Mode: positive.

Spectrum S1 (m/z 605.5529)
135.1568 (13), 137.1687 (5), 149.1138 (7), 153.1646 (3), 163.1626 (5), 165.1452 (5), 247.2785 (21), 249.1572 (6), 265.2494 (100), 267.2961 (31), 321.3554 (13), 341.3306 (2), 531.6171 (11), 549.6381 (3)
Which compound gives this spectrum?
Best ion formula, uncertain: C39H73O4+. Some main peaks are unassigned, so the spectrum may be mixed. Observed at 19.0 min.

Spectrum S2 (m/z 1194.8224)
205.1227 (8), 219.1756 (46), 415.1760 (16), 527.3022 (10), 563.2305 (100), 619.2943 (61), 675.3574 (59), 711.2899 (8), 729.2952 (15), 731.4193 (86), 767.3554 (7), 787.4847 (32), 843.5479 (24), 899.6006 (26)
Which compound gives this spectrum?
Best ion formula, uncertain: C73H112NO12+. Confidence 0.35. Observed at 19.0 min.

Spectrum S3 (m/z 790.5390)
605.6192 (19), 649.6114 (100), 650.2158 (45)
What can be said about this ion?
The ion is C45H77NO8P+. This scan alone may not settle the call. Some main peaks are unassigned, so the spectrum may be mixed. Observed at 19.0 min.

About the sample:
Species: Homo sapiens
Mass spectrometer: LTQ Orbitrap Velos
Strain: HEK293T
Time: 48 h
Material: cells
Project: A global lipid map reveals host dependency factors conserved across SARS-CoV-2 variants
